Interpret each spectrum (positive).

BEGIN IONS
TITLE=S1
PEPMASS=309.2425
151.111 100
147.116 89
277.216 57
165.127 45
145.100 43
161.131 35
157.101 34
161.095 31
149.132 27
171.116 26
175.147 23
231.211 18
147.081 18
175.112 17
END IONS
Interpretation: Tentatively the lipid FA 18:3;O methyl ester (C19H32O3, [M+H]+). (p = 0.50). It comes off at 10.5 min.
Assigned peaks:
  277.216 C18H29O2+
  231.211 C17H27+
  175.147 C13H19+
  165.127 C11H17O+
  161.131 C12H17+
  161.095 C11H13O+
  157.101 C12H13+
  151.111 C10H15O+
  149.132 C11H17+
  147.116 C11H15+

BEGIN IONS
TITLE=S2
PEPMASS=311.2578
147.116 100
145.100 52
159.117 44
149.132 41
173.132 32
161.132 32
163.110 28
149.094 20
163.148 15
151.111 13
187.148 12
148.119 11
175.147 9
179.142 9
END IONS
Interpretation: Ion C19H35O3+, likely [M+H]+ of C19H34O3; structure open. Likely class: Fatty Acyls. (p = 0.83). It comes off at 10.9 min.
Assigned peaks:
  179.142 C12H19O+
  163.148 C12H19+
  163.110 C11H15O+
  161.132 C12H17+
  159.117 C12H15+
  151.111 C10H15O+
  149.132 C11H17+
  147.116 C11H15+
  145.100 C11H13+

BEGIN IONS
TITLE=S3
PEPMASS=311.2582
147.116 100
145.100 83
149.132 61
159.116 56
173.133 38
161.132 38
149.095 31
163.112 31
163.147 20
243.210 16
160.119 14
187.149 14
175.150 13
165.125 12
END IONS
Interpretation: Ion C19H35O3+, likely [M+H]+ of C19H34O3; structure open. Likely class: Fatty Acyls. (p = 0.83). It comes off at 10.9 min.
Assigned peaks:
  243.210 C18H27+
  163.147 C12H19+
  163.112 C11H15O+
  161.132 C12H17+
  159.116 C12H15+
  149.132 C11H17+
  149.095 C10H13O+
  147.116 C11H15+
  145.100 C11H13+

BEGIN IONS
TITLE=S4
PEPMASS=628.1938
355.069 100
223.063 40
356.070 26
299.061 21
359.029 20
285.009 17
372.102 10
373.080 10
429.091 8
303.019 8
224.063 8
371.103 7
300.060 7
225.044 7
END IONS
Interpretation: Reads as siloxane background ion. (p = 0.95). It comes off at 11.2 min.

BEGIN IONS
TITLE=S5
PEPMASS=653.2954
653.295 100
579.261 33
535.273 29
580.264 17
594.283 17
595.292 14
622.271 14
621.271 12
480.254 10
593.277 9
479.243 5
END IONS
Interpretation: Ion C37H41N4O7+, likely [M+H]+ of C37H40N4O7; structure open. (p = 0.75). It comes off at 11.4 min.
Assigned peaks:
  653.295 C37H41N4O7+ precursor
  621.271 C36H37N4O6+
  595.292 C35H39N4O5+
  593.277 C35H37N4O5+
  580.264 C34H36N4O5+•
  579.261 C34H35N4O5+
  535.273 C35H37NO4+•
Possible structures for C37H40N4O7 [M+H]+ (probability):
  C=Cc1c2[nH]c(c1C)C=C1N=C(C(=C(O)C(=O)OC)C3=NC(=CC4=NC(=C2)C(C)=C4CC)C(C)=C3C(=O)OC)C(CCC(=O)OC)C1C (12%)
  other (88%)

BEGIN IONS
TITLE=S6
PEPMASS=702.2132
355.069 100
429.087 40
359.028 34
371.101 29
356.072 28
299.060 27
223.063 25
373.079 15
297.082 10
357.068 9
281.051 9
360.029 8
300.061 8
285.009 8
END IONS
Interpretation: Reads as siloxane background ion. (p = 0.95). It comes off at 11.6 min.

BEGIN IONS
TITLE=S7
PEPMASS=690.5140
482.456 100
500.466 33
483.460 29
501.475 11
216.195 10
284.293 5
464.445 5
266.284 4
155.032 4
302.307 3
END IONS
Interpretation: Probably HexCer 31:1;O4, C37H71NO10, as [M+H]+. (p = 0.76). It comes off at 11.8 min.
Assigned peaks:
  500.466 C30H62NO4+
  482.456 C30H60NO3+
  464.445 C30H58NO2+
  284.293 C18H38NO+
  266.284 C18H36N+
  216.195 C12H26NO2+

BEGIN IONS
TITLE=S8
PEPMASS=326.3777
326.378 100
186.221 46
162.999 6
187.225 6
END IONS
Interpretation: [M]+ of C22H48N; probably Didecyl-dimethylammonium, CCCCCCCCCC[N+](C)(C)CCCCCCCCCC or a near isomer. Likely class: Organonitrogen compounds. (p = 0.76). It comes off at 12.3 min.
Assigned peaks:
  326.378 C22H48N+ precursor
  186.221 C12H28N+
Possible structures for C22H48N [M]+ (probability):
  Didecyl-dimethylammonium, CCCCCCCCCC[N+](C)(C)CCCCCCCCCC (76%)
  dimethyl-bis(8-methylnonyl)azanium, CC(C)CCCCCCC[N+](C)(C)CCCCCCCC(C)C (3%)
  other (21%)

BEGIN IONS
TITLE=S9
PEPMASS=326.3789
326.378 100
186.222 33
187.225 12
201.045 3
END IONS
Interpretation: [M]+ of C22H48N; probably Didecyl-dimethylammonium, CCCCCCCCCC[N+](C)(C)CCCCCCCCCC or a near isomer. Likely class: Organonitrogen compounds. (p = 0.90). It comes off at 12.5 min.
Assigned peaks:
  326.378 C22H48N+ precursor
  186.222 C12H28N+
Possible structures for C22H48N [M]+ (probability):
  Didecyl-dimethylammonium, CCCCCCCCCC[N+](C)(C)CCCCCCCCCC (90%)
  other (10%)

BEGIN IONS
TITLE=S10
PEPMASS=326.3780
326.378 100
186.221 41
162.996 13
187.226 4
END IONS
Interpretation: [M]+ of C22H48N; probably Didecyl-dimethylammonium, CCCCCCCCCC[N+](C)(C)CCCCCCCCCC or a near isomer. Likely class: Organonitrogen compounds. (p = 0.90). It comes off at 12.5 min.
Assigned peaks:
  326.378 C22H48N+ precursor
  186.221 C12H28N+
Possible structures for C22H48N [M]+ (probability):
  Didecyl-dimethylammonium, CCCCCCCCCC[N+](C)(C)CCCCCCCCCC (90%)
  other (10%)

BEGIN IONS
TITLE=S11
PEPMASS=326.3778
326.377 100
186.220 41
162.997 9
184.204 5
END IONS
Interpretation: [M]+ of C22H48N; probably Didecyl-dimethylammonium, CCCCCCCCCC[N+](C)(C)CCCCCCCCCC or a near isomer. Likely class: Organonitrogen compounds. (p = 0.76). It comes off at 12.6 min.
Assigned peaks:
  326.377 C22H48N+ precursor
  186.220 C12H28N+
Possible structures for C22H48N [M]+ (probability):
  Didecyl-dimethylammonium, CCCCCCCCCC[N+](C)(C)CCCCCCCCCC (76%)
  other (24%)

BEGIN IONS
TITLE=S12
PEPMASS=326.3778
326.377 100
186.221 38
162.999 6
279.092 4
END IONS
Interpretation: [M]+ of C22H48N; probably Didecyl-dimethylammonium, CCCCCCCCCC[N+](C)(C)CCCCCCCCCC or a near isomer. Likely class: Organonitrogen compounds. (p = 0.85). It comes off at 12.6 min.
Assigned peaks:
  326.377 C22H48N+ precursor
  186.221 C12H28N+
Possible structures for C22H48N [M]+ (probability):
  Didecyl-dimethylammonium, CCCCCCCCCC[N+](C)(C)CCCCCCCCCC (85%)
  other (15%)

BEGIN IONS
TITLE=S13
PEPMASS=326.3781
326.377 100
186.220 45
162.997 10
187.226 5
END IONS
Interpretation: [M]+ of C22H48N; probably Didecyl-dimethylammonium, CCCCCCCCCC[N+](C)(C)CCCCCCCCCC or a near isomer. Likely class: Organonitrogen compounds. (p = 0.76). It comes off at 12.6 min.
Assigned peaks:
  326.377 C22H48N+ precursor
  186.220 C12H28N+
Possible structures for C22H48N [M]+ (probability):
  Didecyl-dimethylammonium, CCCCCCCCCC[N+](C)(C)CCCCCCCCCC (76%)
  dimethyl-bis(8-methylnonyl)azanium, CC(C)CCCCCCC[N+](C)(C)CCCCCCCC(C)C (3%)
  other (21%)

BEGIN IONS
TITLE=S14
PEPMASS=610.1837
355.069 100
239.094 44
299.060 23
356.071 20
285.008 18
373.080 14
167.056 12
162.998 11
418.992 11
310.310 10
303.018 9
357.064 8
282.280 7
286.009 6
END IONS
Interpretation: Reads as siloxane background ion. (p = 0.95). It comes off at 13.1 min.

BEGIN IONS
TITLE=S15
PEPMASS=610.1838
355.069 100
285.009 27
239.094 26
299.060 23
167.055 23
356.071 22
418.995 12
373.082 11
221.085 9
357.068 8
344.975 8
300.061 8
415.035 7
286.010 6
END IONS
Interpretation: Reads as siloxane background ion. (p = 0.95). It comes off at 13.1 min.

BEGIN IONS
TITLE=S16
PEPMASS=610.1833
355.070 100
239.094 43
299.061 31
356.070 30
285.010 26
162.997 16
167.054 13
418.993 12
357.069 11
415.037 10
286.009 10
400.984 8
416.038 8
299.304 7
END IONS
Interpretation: Reads as siloxane background ion. (p = 0.95). It comes off at 13.2 min.

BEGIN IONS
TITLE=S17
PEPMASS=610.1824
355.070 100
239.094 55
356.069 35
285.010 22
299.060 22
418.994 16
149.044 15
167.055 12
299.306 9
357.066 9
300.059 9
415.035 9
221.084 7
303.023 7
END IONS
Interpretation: Reads as siloxane background ion. (p = 0.95). It comes off at 13.2 min.

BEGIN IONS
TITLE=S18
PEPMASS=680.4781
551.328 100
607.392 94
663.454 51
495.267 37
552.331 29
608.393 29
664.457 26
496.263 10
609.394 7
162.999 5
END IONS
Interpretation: Likely Tris(2,4-di-tert-butylphenyl)phosphate, CC(C)(C)c1ccc(OP(=O)(Oc2ccc(C(C)(C)C)cc2C(C)(C)C)Oc2ccc(C(C)(C)C)cc2C(C)(C)C)c(C(C)(C)C)c1 (C42H63O4P, [M+NH4]+). Likely class: Organic phosphoric acids and derivatives. (p = 0.80). It comes off at 13.4 min.
Assigned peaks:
  664.457 C42H65O4P+•
  663.454 C42H64O4P+
  607.392 C38H56O4P+
  551.328 C34H48O4P+
Possible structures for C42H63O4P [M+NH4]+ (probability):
  Tris(2,4-di-tert-butylphenyl)phosphate, CC(C)(C)c1ccc(OP(=O)(Oc2ccc(C(C)(C)C)cc2C(C)(C)C)Oc2ccc(C(C)(C)C)cc2C(C)(C)C)c(C(C)(C)C)c1 (80%)
  other (20%)

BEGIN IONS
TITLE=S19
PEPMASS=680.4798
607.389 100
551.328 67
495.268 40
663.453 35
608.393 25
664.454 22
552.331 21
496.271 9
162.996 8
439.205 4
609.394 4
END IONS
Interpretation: Likely Tris(2,4-di-tert-butylphenyl)phosphate, CC(C)(C)c1ccc(OP(=O)(Oc2ccc(C(C)(C)C)cc2C(C)(C)C)Oc2ccc(C(C)(C)C)cc2C(C)(C)C)c(C(C)(C)C)c1 (C42H63O4P, [M+NH4]+). Likely class: Organic phosphoric acids and derivatives. (p = 0.80). It comes off at 13.4 min.
Assigned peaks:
  663.453 C42H64O4P+
  607.389 C38H56O4P+
  551.328 C34H48O4P+
Possible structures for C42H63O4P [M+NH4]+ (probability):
  Tris(2,4-di-tert-butylphenyl)phosphate, CC(C)(C)c1ccc(OP(=O)(Oc2ccc(C(C)(C)C)cc2C(C)(C)C)Oc2ccc(C(C)(C)C)cc2C(C)(C)C)c(C(C)(C)C)c1 (80%)
  other (20%)

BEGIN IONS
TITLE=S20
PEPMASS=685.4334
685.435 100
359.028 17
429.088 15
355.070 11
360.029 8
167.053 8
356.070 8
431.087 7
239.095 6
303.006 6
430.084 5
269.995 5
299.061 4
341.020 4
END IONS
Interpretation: Reads as siloxane background ion. (p = 0.95). It comes off at 13.6 min.

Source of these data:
Species: Synechococcus sp.
Instrument: maXis
Material: seawater DOM plus 45 ug algae extract (high algae proportion)
Extract: PPL solid phase extract in 50% methanol
Method: positive mode, MS2, maXis
Data set: DOM LCMS Interlab Ring Trial - Lab 10
